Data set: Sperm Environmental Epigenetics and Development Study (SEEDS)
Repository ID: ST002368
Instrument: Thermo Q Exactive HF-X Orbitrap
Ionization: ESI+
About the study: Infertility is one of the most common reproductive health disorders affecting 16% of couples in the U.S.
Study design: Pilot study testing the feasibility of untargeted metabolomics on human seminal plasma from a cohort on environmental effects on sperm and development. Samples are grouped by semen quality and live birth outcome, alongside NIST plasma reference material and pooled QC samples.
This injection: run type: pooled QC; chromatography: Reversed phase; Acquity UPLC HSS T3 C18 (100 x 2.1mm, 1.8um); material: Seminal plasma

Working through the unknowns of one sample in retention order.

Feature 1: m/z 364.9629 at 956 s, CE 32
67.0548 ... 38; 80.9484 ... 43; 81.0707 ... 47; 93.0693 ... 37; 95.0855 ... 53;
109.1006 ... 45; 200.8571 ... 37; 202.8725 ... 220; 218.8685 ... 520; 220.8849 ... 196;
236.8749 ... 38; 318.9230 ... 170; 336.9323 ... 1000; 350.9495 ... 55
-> Reads as inorganic or metal-containing ion. The spectrum may be mixed.

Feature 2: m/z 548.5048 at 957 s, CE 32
57.0701 ... 39; 71.0856 ... 58 C5H11+; 85.1010 ... 32; 105.9844 ... 33; 107.0493 ... 1000 C7H7O+;
121.0645 ... 43 C8H9O+; 149.0599 ... 745 C9H9O2+; 163.1116 ... 130 C11H15O+; 167.0697 ... 243 C9H11O3+; 179.0553 ... 30;
184.0725 ... 122; 205.1255 ... 35; 219.1768 ... 72; 264.2706 ... 32; 419.3441 ... 149
-> Likely Irganox 1076, CCCCCCCCCCCCCCCCCCOC(=O)CCc1cc(C(C)(C)C)c(O)c(C(C)(C)C)c1 or a close isomer (C35H62O3, [M+NH4]+). Class: Fatty Acyls.
Candidates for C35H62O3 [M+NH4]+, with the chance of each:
  Irganox 1076, CCCCCCCCCCCCCCCCCCOC(=O)CCc1cc(C(C)(C)C)c(O)c(C(C)(C)C)c1 (0.82)
  not listed (0.18)

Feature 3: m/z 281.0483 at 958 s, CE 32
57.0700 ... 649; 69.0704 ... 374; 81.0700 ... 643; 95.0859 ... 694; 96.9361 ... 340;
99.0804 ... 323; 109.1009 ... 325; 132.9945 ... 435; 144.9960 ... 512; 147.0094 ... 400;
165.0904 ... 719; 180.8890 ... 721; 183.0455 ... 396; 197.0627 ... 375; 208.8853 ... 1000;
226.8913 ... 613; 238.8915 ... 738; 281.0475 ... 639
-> Reads as inorganic or metal-containing ion. This scan alone may not settle the call.

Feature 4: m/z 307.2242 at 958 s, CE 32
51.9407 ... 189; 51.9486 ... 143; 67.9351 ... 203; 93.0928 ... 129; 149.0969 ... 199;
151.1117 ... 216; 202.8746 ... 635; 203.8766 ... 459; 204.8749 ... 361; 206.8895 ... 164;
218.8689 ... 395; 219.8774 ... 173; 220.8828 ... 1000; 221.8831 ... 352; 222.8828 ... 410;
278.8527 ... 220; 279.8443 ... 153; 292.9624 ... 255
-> Unknown. The spectrum may be mixed.

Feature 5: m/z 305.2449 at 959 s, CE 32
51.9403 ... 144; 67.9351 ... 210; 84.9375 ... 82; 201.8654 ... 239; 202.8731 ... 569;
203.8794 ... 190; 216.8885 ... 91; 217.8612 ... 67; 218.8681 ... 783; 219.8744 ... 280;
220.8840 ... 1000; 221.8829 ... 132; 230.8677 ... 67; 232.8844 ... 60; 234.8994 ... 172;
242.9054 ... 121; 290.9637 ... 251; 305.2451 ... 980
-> Ion formula C18H34NaO2+; adduct and structure open. Another ion of the same compound would help confirm this. Much of the strong signal is not assigned to this ion. The spectrum may be mixed.

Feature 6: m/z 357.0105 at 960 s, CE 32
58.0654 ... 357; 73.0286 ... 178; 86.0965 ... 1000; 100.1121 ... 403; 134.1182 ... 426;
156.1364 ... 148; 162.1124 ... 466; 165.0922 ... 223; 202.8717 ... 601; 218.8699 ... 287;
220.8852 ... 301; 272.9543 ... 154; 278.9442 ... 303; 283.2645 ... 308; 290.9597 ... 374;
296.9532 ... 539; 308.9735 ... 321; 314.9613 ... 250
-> Reads as inorganic or metal-containing ion. The spectrum may be mixed.

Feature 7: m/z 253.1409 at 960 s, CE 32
57.0701 ... 89 C4H9+; 74.9380 ... 62; 81.0699 ... 74 C6H9+; 87.0801 ... 130 C5H11O+; 95.0851 ... 69 C7H11+;
97.0277 ... 73 C5H5O2+; 98.9842 ... 396; 99.0807 ... 71 C6H11O+; 109.1020 ... 60 C8H13+; 123.0438 ... 91 C7H7O2+;
141.0547 ... 339 C7H9O3+; 163.0065 ... 130; 175.0078 ... 221; 179.1078 ... 83 C11H15O2+; 197.1171 ... 710 C11H17O3+;
210.8848 ... 56; 221.0117 ... 126; 253.1422 ... 1000 C12H22NaO4+ precursor
-> Tentative composition C12H22NaO4+. The spectrum may be mixed.
Candidates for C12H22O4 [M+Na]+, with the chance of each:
  Dodecanedioic acid, O=C(O)CCCCCCCCCCC(=O)O (0.40)
  not listed (0.60)

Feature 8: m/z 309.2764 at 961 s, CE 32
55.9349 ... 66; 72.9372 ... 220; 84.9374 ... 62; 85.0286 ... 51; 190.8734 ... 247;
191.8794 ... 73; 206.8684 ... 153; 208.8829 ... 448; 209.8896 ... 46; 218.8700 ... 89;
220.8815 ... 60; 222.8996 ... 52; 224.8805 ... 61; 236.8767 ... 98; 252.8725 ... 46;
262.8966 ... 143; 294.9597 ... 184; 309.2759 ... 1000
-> Low-mass fragments fit 85.0286 C4H5O2+. The spectrum may be mixed.

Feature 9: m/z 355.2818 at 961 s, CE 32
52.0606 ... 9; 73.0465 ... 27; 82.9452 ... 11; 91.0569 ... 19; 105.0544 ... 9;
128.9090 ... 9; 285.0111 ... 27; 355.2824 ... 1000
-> Reads as siloxane background ion. This scan alone may not settle the call.

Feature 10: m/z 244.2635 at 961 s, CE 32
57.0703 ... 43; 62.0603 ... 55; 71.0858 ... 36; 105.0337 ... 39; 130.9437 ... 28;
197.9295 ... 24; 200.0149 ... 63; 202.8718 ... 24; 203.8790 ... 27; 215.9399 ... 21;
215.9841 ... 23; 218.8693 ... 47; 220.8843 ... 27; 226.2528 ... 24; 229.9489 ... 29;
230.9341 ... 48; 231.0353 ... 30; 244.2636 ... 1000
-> Ion C15H34NO+, likely [M+H]+ of C15H33NO; structure open.

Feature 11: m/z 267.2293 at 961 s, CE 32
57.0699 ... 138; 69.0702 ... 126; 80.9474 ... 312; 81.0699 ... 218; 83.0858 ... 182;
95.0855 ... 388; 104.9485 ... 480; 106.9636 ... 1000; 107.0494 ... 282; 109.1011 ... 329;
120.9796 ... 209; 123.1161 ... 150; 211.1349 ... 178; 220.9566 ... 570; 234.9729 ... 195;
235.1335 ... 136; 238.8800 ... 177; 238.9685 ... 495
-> Low-mass fragments fit 57.0699 C4H9+. The spectrum may be mixed.

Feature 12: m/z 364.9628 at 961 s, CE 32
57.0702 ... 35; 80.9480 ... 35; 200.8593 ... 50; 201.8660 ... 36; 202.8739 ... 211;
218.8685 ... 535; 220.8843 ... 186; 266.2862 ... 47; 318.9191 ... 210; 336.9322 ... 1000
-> Reads as inorganic or metal-containing ion. The spectrum may be mixed.

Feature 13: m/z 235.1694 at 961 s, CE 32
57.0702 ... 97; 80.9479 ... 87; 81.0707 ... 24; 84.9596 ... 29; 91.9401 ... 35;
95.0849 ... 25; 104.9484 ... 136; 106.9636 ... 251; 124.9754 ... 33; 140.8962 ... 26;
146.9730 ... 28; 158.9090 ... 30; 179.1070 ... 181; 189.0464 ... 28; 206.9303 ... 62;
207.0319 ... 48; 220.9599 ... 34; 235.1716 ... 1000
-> Losses from the precursor: C4H8 to 179.1070. Low-mass fragments fit 57.0702 C4H9+. The spectrum may be mixed.

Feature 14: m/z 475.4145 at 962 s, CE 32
57.0699 ... 65 C4H9+; 107.0492 ... 1000 C7H7O+; 149.0598 ... 648 C9H9O2+; 163.1122 ... 156 C11H15O+; 167.0701 ... 71 C9H11O3+;
415.3436 ... 46
-> Likely octadecyl 3-(3-tert-butyl-4-hydroxyphenyl)propanoate, CCCCCCCCCCCCCCCCCCOC(=O)CCc1ccc(O)c(C(C)(C)C)c1 or a close isomer (C31H54O3, [M+H]+). Class: Fatty Acyls.
Candidates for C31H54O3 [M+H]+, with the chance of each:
  octadecyl 3-(3-tert-butyl-4-hydroxyphenyl)propanoate, CCCCCCCCCCCCCCCCCCOC(=O)CCc1ccc(O)c(C(C)(C)C)c1 (0.71)
  tetradecyl 3-(3,5-ditert-butyl-4-hydroxyphenyl)propanoate, CCCCCCCCCCCCCCOC(=O)CCc1cc(C(C)(C)C)c(O)c(C(C)(C)C)c1 (0.04)
  not listed (0.25)

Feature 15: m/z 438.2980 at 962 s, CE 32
55.0542 ... 30; 72.9365 ... 29; 84.0798 ... 73; 86.0953 ... 73; 124.9363 ... 65;
124.9990 ... 49 C2H6O4P+; 155.0090 ... 45; 184.0738 ... 414 C5H15NO4P+; 255.9994 ... 30; 264.2650 ... 52;
266.2841 ... 1000 C18H36N+; 279.1328 ... 49; 280.1439 ... 44; 284.2945 ... 473 C18H38NO+; 364.2559 ... 59;
412.7850 ... 52; 413.2852 ... 29; 420.2879 ... 247 C21H43NO5P+
-> Ion C21H45NO6P+, likely [M+H]+ of C21H44NO6P; structure open. Class: Glycerophospholipids.
Candidates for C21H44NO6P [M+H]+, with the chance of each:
  CCCCCCCCCCCCCCC=CNCCOP(=O)(O)OCC(O)CO (in silico) (0.06)
  CCCCCCCCCCCCCCC=COCC(CO)OP(=O)(O)OCCN (0.05)
  not listed (0.89)

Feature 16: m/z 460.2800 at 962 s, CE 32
145.9981 ... 56 C2H6NNaO3P+; 176.9925 ... 242 C3H7NaO5P+; 288.9564 ... 59; 302.7822 ... 130; 399.2201 ... 80;
417.2371 ... 1000 C19H39NaO6P+
-> A weak lead: LPE O-16:1, C21H44NO6P, [M+Na]+.

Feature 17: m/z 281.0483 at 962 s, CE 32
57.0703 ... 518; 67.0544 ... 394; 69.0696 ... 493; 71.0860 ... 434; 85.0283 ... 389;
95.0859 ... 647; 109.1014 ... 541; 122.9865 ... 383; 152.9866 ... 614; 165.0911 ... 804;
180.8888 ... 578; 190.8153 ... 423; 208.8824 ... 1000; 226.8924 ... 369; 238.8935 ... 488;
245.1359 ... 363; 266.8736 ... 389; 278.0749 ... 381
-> Reads as inorganic or metal-containing ion. This scan alone may not settle the call. The spectrum may be mixed.

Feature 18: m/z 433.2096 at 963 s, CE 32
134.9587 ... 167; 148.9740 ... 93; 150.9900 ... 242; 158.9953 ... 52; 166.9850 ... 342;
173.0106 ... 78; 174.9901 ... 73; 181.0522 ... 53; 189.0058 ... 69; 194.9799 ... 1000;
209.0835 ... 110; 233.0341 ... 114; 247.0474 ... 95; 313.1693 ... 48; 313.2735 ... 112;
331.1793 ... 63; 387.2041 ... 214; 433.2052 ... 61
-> Formula candidates: C19H34N2O7P+ 0.11. Losses from the precursor: CH2O2 to 387.2041.

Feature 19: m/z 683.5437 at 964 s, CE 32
353.2662 ... 1000 C19H38NaO4+; 371.2650 ... 32
-> Tentative composition C38H76NaO8+. This scan alone may not settle the call.

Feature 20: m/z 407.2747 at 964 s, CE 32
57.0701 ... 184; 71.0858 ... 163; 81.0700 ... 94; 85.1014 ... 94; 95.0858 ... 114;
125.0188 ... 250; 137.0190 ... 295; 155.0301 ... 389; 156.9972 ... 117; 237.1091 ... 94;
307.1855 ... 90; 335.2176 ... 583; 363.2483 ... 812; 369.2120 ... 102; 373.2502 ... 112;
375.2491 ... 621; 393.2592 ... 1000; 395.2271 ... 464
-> Formula candidates: C19H39N2O7+ 0.33. Losses from the precursor: CH4O to 375.2491. Low-mass fragments fit 95.0858 C7H11+, 85.1014 C6H13+, 81.0700 C6H9+, 71.0858 C5H11+, 57.0701 C4H9+.

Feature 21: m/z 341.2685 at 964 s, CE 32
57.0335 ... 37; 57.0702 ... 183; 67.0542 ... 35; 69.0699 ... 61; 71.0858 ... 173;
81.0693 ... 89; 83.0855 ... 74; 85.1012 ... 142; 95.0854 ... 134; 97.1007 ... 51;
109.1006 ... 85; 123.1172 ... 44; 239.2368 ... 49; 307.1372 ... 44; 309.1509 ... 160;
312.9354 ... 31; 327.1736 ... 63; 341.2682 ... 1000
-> Low-mass fragments fit 123.1172 C9H15+, 97.1007 C7H13+, 95.0854 C7H11+, 85.1012 C6H13+, 83.0855 C6H11+, 71.0858 C5H11+, 69.0699 C5H9+, 67.0542 C5H7+, 57.0702 C4H9+, 57.0335 C3H5O+.

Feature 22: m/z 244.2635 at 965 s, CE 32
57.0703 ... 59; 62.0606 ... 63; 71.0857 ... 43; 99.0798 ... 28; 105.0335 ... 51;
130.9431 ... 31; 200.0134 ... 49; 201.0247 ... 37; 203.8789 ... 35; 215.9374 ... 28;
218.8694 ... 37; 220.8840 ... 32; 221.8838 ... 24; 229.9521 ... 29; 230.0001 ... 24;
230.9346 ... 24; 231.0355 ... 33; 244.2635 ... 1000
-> Ion C15H34NO+, likely [M+H]+ of C15H33NO; structure open.

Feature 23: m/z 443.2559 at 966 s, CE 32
67.0542 ... 147 C5H7+; 81.0697 ... 209 C6H9+; 93.0697 ... 185 C7H9+; 95.0852 ... 196 C7H11+; 98.9839 ... 206 C2H4KO2+;
107.0852 ... 178 C8H11+; 109.1005 ... 132 C8H13+; 121.1010 ... 212 C9H13+; 135.1162 ... 168 C10H15+; 145.1011 ... 140 C11H13+;
155.0105 ... 857 C5H8KO3+; 163.1477 ... 142 C12H19+; 176.9921 ... 198; 177.1627 ... 157; 184.0732 ... 159 C9H12O4+•;
271.2400 ... 275; 289.2517 ... 1000; 426.8076 ... 254
-> Tentative composition C25H40KO4+. Another ion of the same compound would help confirm this.

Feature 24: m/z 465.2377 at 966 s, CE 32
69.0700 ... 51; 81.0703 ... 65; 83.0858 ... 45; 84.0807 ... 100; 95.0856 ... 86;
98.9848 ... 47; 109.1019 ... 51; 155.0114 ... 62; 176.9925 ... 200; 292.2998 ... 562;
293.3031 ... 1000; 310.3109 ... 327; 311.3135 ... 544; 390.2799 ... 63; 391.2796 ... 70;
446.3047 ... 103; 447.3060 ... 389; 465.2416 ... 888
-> Low-mass fragments fit 95.0856 C7H11+, 84.0807 C5H10N+, 81.0703 C6H9+, 69.0700 C5H9+.

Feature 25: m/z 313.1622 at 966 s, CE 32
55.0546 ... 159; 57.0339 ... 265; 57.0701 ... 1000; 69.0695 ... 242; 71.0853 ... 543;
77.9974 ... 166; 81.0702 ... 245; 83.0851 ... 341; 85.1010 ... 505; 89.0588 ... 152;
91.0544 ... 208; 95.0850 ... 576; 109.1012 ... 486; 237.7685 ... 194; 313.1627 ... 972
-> Reads as siloxane background ion. This scan alone may not settle the call. The spectrum may be mixed.
